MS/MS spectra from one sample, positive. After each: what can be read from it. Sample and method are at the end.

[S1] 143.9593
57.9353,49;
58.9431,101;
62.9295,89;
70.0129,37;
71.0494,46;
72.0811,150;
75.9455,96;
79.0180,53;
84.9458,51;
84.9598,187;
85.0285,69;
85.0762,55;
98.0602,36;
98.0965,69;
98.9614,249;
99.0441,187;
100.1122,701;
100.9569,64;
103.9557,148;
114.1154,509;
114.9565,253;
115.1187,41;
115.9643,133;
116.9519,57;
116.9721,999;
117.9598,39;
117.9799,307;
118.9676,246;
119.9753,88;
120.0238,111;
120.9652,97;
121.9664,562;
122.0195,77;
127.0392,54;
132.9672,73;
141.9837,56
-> Neutral losses: CO to 115.9643. No confident formula. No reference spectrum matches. Eluted at 3.2 min.

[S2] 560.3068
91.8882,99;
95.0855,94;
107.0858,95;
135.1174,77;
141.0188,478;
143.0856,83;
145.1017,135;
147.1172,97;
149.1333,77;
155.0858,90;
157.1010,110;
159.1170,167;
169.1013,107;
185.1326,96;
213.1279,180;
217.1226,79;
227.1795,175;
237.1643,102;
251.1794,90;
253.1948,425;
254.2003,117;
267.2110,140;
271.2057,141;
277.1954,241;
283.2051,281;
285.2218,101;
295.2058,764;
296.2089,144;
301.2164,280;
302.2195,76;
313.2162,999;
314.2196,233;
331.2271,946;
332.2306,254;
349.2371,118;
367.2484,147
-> Ion C27H46NO11+, likely [M+NH4]+ of C27H42O11; structure open. Class: Steroids and steroid derivatives. Eluted at 3.2 min.
Annotated peaks: m/z 95.0855 C7H11+; m/z 107.0858 C8H11+; m/z 135.1174 C10H15+; m/z 141.0188 C6H5O4+; m/z 143.0856 C11H11+; m/z 145.1017 C11H13+; m/z 147.1172 C11H15+; m/z 149.1333 C11H17+; m/z 155.0858 C12H11+; m/z 157.1010 C12H13+; m/z 159.1170 C12H15+; m/z 169.1013 C13H13+; m/z 185.1326 C14H17+; m/z 213.1279 C15H17O+; m/z 217.1226 C14H17O2+; m/z 227.1795 C17H23+; m/z 237.1643 C18H21+; m/z 251.1794 C19H23+; m/z 253.1948 C19H25+; m/z 267.2110 C20H27+; m/z 271.2057 C19H27O+; m/z 277.1954 C21H25+; m/z 285.2218 C20H29O+; m/z 295.2058 C21H27O+; m/z 301.2164 C20H29O2+; m/z 331.2271 C21H31O3+; m/z 349.2371 C21H33O4+; m/z 367.2484 C21H35O5+
Candidates for C27H42O11 [M+NH4]+, with the chance of each: 12% CC12CCC(OC3OC(C(=O)O)C(O)C(O)C3O)CC1CCC1C2C(O)CC2(C)C1CCC2(O)C(=O)CO; 9% Cortolone-3-glucuronide, CC12CC(OC3OC(C(=O)O)C(O)C(O)C3O)CCC1CCC1C2C(=O)CC2(C)C1CCC2(O)C(O)CO; 79% other

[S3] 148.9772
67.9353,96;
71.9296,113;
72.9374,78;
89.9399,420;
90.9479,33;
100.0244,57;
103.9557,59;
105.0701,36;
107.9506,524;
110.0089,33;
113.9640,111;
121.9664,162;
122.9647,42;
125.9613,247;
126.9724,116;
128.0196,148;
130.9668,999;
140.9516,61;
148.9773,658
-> Likely inorganic or metal-containing ion. Eluted at 3.2 min.

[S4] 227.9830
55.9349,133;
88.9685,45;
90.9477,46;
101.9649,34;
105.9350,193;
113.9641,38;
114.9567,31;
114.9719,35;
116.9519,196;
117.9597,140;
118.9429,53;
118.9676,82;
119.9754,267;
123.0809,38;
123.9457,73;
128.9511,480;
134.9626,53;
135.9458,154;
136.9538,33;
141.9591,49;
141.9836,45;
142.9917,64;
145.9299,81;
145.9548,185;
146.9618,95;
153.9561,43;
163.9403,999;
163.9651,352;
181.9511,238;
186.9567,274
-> Likely inorganic or metal-containing ion. Eluted at 3.2 min.

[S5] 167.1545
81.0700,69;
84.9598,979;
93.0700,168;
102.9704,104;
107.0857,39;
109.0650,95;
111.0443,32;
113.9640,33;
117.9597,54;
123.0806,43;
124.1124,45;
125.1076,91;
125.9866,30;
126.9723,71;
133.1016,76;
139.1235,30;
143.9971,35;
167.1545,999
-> Ion formula probably C10H19N2+. This spectrum alone may not be enough to confirm it. Eluted at 3.2 min.

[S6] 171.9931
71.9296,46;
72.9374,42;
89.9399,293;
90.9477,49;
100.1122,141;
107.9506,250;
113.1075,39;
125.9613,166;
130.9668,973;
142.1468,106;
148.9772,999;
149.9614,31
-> Likely inorganic or metal-containing ion. Eluted at 3.2 min.

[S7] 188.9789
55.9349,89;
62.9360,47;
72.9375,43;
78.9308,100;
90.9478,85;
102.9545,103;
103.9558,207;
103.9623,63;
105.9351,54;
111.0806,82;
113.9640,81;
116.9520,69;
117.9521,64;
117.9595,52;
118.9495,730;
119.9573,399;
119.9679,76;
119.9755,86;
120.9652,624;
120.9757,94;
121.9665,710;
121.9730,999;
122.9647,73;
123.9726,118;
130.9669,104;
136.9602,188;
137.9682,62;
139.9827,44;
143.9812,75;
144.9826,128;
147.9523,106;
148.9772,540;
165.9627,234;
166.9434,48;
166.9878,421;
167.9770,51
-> Likely inorganic or metal-containing ion. Eluted at 3.3 min.

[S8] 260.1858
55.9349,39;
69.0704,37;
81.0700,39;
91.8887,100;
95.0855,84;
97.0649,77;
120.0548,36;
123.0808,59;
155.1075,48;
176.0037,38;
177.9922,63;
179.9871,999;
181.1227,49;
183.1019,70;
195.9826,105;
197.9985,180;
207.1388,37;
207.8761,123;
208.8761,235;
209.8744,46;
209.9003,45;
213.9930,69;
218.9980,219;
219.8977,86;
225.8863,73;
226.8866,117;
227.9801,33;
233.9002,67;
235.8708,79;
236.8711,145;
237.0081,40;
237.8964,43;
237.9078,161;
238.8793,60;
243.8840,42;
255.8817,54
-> Ion formula probably C13H26NO4+. Some main peaks are unassigned, so the spectrum may be mixed. Eluted at 3.3 min.

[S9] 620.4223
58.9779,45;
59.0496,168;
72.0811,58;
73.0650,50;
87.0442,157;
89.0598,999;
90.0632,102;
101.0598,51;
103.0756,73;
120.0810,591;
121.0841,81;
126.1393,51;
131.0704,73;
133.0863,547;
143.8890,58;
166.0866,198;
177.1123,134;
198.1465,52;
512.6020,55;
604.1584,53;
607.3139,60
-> Ion formula probably C28H62NO13+. Class: Organooxygen compounds. Eluted at 3.3 min.
Annotated peaks: m/z 59.0496 C3H7O+; m/z 73.0650 C4H9O+; m/z 87.0442 C4H7O2+; m/z 89.0598 C4H9O2+; m/z 101.0598 C5H9O2+; m/z 103.0756 C5H11O2+; m/z 131.0704 C6H11O3+; m/z 133.0863 C6H13O3+; m/z 166.0866 C9H12NO2+; m/z 177.1123 C8H17O4+

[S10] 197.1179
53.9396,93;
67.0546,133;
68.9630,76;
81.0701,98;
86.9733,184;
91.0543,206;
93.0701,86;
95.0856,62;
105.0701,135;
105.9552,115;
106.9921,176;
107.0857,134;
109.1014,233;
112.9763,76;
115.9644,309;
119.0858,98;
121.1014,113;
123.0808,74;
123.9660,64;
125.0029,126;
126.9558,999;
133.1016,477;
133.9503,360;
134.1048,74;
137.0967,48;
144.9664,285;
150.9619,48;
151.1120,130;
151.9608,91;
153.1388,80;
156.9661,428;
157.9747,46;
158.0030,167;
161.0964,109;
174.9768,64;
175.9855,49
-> Ion formula probably C11H17O3+. Some main peaks are unassigned, so the spectrum may be mixed. Eluted at 3.3 min.

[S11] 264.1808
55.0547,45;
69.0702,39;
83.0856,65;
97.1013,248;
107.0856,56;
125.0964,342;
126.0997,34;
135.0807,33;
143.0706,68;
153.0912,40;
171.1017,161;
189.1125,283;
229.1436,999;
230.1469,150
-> [M+NH4]+ of C12H22O5; a weak lead is 9-(3-hydroxypropoxy)-9-oxononanoic acid, O=C(O)CCCCCCCC(=O)OCCCO or something close to it. Eluted at 3.3 min.
Annotated peaks: m/z 55.0547 C4H7+; m/z 83.0856 C6H11+; m/z 97.1013 C7H13+; m/z 107.0856 C8H11+; m/z 125.0964 C8H13O+; m/z 143.0706 C7H11O3+; m/z 171.1017 C9H15O3+ (loss of C3H11NO2); m/z 189.1125 C9H17O4+ (loss of C3H9NO); m/z 229.1436 C12H21O4+ (loss of H2O + NH3)
Candidates for C12H22O5 [M+NH4]+, with the chance of each: 31% 9-(3-hydroxypropoxy)-9-oxononanoic acid, O=C(O)CCCCCCCC(=O)OCCCO; 19% 9-(2-hydroxypropoxy)-9-oxononanoic acid, CC(O)COC(=O)CCCCCCCC(=O)O; 50% other

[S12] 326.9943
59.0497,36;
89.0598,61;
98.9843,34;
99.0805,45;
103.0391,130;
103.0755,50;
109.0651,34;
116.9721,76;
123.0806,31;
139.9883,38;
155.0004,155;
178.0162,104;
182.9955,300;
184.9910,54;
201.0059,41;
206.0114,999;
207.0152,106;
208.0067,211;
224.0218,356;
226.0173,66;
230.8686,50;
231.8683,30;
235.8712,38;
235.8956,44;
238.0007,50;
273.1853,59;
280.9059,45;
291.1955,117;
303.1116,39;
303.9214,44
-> By mass alone: 103.0755 C5H11O2+, 103.0391 C4H7O3+, 89.0598 C4H9O2+. No confident formula. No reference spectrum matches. Eluted at 3.3 min.

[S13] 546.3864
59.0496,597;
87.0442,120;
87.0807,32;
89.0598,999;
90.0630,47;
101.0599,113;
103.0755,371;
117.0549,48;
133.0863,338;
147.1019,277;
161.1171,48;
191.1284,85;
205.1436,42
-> Ion formula probably C25H56NO11+. Class: Organooxygen compounds. Eluted at 3.3 min.
Annotated peaks: m/z 59.0496 C3H7O+; m/z 87.0442 C4H7O2+; m/z 89.0598 C4H9O2+; m/z 101.0599 C5H9O2+; m/z 103.0755 C5H11O2+; m/z 117.0549 C5H9O3+; m/z 133.0863 C6H13O3+; m/z 147.1019 C7H15O3+; m/z 161.1171 C8H17O3+; m/z 191.1284 C9H19O4+; m/z 205.1436 C10H21O4+
Candidates for C25H52O11 [M+NH4]+, with the chance of each: 24% CCCCOCCOCCOCCOCCOCCOCCOCCOCCOCCOCCOC; 76% other

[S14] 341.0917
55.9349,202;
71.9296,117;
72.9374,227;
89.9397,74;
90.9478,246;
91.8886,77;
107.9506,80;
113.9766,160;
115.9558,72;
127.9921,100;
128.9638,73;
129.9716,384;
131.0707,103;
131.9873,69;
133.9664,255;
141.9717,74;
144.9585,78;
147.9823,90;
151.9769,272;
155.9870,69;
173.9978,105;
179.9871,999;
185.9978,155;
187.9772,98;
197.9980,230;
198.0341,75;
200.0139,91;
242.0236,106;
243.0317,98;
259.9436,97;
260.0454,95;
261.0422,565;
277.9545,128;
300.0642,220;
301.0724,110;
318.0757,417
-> Likely iron adduct ion: FeC14H23NO5+. Eluted at 3.3 min.

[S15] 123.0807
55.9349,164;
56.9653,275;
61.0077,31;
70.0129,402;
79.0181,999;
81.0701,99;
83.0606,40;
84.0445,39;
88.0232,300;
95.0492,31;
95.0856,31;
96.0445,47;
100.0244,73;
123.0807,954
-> The ion is C8H11O+. Possibly formed in the source. Eluted at 3.3 min.

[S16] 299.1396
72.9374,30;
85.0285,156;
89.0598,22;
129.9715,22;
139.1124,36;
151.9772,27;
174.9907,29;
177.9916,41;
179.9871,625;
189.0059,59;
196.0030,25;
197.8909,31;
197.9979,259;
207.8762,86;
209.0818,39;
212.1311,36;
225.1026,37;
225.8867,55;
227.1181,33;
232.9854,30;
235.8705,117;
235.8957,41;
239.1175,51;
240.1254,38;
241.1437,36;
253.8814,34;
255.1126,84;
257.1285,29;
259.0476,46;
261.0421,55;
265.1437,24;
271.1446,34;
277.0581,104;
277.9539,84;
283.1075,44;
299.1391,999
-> Ion formula probably C17H19N2O3+. A better scan would help confirm this. Eluted at 3.4 min.

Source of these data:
Source: Homo sapiens
Mass spectrometer: Q Exactive
Study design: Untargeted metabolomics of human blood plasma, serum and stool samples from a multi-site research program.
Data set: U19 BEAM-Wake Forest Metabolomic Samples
